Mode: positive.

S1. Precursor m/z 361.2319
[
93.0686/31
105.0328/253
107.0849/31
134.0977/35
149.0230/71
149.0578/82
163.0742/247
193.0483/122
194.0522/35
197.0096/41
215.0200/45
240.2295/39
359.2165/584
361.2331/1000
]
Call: Formula candidates: C17H33N2O6+, score 0.18. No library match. RT = 5.1 min

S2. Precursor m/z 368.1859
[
86.0053/128 [C3H4NS+]
119.0836/129 [C9H11+]
131.0138/114
131.0838/106 [C10H11+]
132.0099/1000 [C4H6NO2S+]
133.1007/124 [C10H13+]
145.0980/166
146.0264/119 [C5H8NO2S+]
161.1313/105 [C12H17+]
262.1594/151
304.1992/164
308.1656/361 [C17H26NO2S+ (C2H4O2 lost)]
322.1819/316 [C18H28NO2S+ (CH2O2 lost)]
368.1832/275
]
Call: Likely formula C19H29NO4S ([M+H]+, ion C19H30NO4S+). A better scan would help confirm this. RT = 4.9 min

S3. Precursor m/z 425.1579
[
105.0335/68 [C7H5O+]
121.1018/37 [C9H13+]
149.0604/142 [C9H9O2+]
149.0972/61 [C10H13O+]
154.9328/53
159.1165/38 [C12H15+]
190.9552/56
197.0112/49
215.0205/46 [C8H7O7+]
267.0538/37
373.2286/44
423.2353/45
423.2785/61
425.1580/1000 [precursor]
]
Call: Best ion formula, uncertain: C22H26NaO7+. RT = 6.0 min

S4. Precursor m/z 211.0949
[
77.0377/72 [C6H5+ (C5H10O4 lost)]
84.9595/84
95.0482/104 [C6H7O+ (C5H8O3 lost)]
105.0327/1000 [C7H5O+ (C4H10O3 lost)]
105.0692/36
106.0343/62
149.0261/31
149.0586/540 [C9H9O2+ (C2H6O2 lost)]
150.0618/42
]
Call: Tentatively 2-(2-Hydroxyethoxy)ethyl benzoate, O=C(OCCOCCO)c1ccccc1 (C11H14O4, [M+H]+). Likely class: Benzene and substituted derivatives. RT = 5.0 min.
Ranked candidates for C11H14O4 [M+H]+: 2-(2-Hydroxyethoxy)ethyl benzoate, O=C(OCCOCCO)c1ccccc1 0.50; something else 0.50

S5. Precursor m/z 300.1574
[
103.0530/111 [C8H7+ (C10H15NO3 lost)]
112.0741/154 [C6H10NO+ (C12H12O2 lost)]
121.0994/102 [C9H13+ (C9H9NO3 lost)]
123.0407/96
131.0464/204
138.0918/92 [C8H12NO+ (C10H10O2 lost)]
141.0684/978 [C11H9+ (C7H13NO3 lost)]
149.0563/146
169.0627/1000 [C12H9O+ (C6H13NO2 lost)]
170.0667/136
187.0726/338 [C12H11O2+ (C6H11NO lost)]
197.0575/314 [C13H9O2+ (C5H13NO lost)]
215.0691/286 [C13H11O3+ (C5H11N lost)]
216.0709/94
]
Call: Tentatively O=C(C=CC=CC=Cc1ccc(O)c(O)c1)N1CCCCC1 (C18H21NO3, [M+H]+). RT = 5.0 min.
Ranked candidates for C18H21NO3 [M+H]+: O=C(C=CC=CC=Cc1ccc(O)c(O)c1)N1CCCCC1 0.65; something else 0.35

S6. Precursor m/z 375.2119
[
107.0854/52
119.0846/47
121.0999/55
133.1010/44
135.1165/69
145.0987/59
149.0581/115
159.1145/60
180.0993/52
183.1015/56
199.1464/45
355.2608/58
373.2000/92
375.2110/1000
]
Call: No confident formula. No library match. RT = 5.2 min

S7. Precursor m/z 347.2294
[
146.0588/332 [C9H8NO+]
147.0558/236 [C8H7N2O+]
161.0708/172 [C9H9N2O+ (C11H22O2 lost)]
184.0753/137 [C12H10NO+ (C8H21NO2 lost)]
187.0844/136 [C11H11N2O+ (C9H20O2 lost)]
205.0574/86
206.0668/212
216.0649/90
219.0733/192 [C11H11N2O3+ (C9H20 lost)]
256.2619/123
284.1989/426 [C19H26NO+ (CH5NO2 lost)]
285.1941/1000 [C18H25N2O+ (C2H6O2 lost)]
286.1974/174
345.2143/370
]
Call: Likely formula C20H30N2O3 ([M+H]+, ion C20H31N2O3+). A better scan would help confirm this. RT = 5.3 min

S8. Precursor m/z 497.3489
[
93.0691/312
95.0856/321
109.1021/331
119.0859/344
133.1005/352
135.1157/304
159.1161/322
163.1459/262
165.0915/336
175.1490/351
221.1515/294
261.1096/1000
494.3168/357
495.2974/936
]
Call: By mass alone: 109.1021 C8H13+. No confident formula. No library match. RT = 5.9 min

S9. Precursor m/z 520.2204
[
105.0329/125 [C7H5O+]
109.1018/56 [C8H13+]
149.0596/1000 [C9H9O2+]
150.0625/114
163.0747/129 [C10H11O2+]
193.0855/92 [C11H13O3+]
233.0777/105 [C13H13O4+]
261.1057/58
263.1655/63 [C16H23O3+]
305.0984/90 [C16H17O6+]
373.2284/85
517.3174/451
517.3727/298
518.3411/146
]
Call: Likely formula C26H30O10 ([M+NH4]+, ion C26H34NO10+). Likely class: Benzene and substituted derivatives. A better scan would help confirm this. RT = 6.2 min.
Ranked candidates for C26H30O10 [M+NH4]+: O=C(CCC(=O)OCCOCCOC(=O)c1ccccc1)OCCOCCOC(=O)c1ccccc1 (in silico) 0.19; something else 0.81

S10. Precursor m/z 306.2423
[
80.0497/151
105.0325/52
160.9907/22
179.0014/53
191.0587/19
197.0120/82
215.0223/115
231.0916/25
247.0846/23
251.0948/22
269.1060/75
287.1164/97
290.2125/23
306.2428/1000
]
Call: Best ion formula, uncertain: C19H32NO2+. RT = 4.6 min

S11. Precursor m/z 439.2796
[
128.0331/56
152.9940/71
162.9790/58
180.9886/124
231.0282/57
233.0785/82
247.0859/93
352.2487/366
353.2534/92
371.2140/81 [C16H32N2NaO6+ (C5H8 lost)]
421.2711/138 [C21H38N2NaO5+ (H2O lost)]
436.2715/89
437.2836/65
439.2793/1000 [precursor]
]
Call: Best ion formula, uncertain: C21H40N2NaO6+. Another ion of the same compound would help confirm this. RT = 6.2 min

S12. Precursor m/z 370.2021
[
81.0688/143 [C6H9+]
86.0062/158 [C3H4NS+]
119.0829/210
121.1010/149 [C9H13+]
132.0104/1000 [C4H6NO2S+]
133.1003/142 [C10H13+]
196.2044/151 [C13H26N+ (C6H6O4S lost)]
242.0684/149
264.1746/252
310.1818/726 [C17H28NO2S+ (C2H4O2 lost)]
311.1853/166
324.1969/353 [C18H30NO2S+ (CH2O2 lost)]
355.1801/154
370.2009/262 [precursor]
]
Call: Best ion formula, uncertain: C19H32NO4S+. RT = 5.1 min

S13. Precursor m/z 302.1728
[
81.0687/205 [C6H9+]
95.0852/205 [C7H11+]
112.0752/442 [C6H10NO+ (C12H14O2 lost)]
123.0429/1000 [C7H7O2+ (C11H17NO lost)]
138.0906/191 [C8H12NO+ (C10H12O2 lost)]
141.0680/369 [C11H9+ (C7H15NO3 lost)]
149.0577/187 [C9H9O2+ (C9H15NO lost)]
164.1065/201 [C10H14NO+ (C8H10O2 lost)]
169.0619/477
179.1295/213
197.0591/151
215.0621/169
245.0672/273
302.1721/659 [precursor]
]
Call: Likely formula C18H23NO3 ([M+H]+, ion C18H24NO3+). A better scan would help confirm this. RT = 4.8 min.
Ranked candidates for C18H23NO3 [M+H]+: O=C(C=CC=CCCc1ccc(O)c(O)c1)N1CCCCC1 (in silico) 0.12; something else 0.88

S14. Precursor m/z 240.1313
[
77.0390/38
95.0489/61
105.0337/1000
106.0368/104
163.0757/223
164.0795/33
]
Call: Formula candidates: C11H18N3O3+, score 0.17. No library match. RT = 4.5 min

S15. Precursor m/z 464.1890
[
105.0330/210 [C7H5O+]
133.0994/101 [C10H13+]
149.0215/204 [C8H5O3+]
149.0587/1000 [C9H9O2+]
150.0625/120
159.1161/86 [C12H15+]
180.1001/159 [C10H14NO2+]
213.1612/130 [C16H21+]
233.0765/143
411.2887/108
461.2468/297
461.2807/198
462.2537/122
462.3126/206
]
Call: Likely formula C23H26O9 ([M+NH4]+, ion C23H30NO9+). A better scan would help confirm this. RT = 5.1 min.
Ranked candidates for C23H26O9 [M+NH4]+: O=C(OCCOCCOC(=O)c1ccccc1C(=O)OCCOCCO)c1ccccc1 (in silico) 0.16; something else 0.84

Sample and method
Source: Homo sapiens
MS platform: impact
Sample: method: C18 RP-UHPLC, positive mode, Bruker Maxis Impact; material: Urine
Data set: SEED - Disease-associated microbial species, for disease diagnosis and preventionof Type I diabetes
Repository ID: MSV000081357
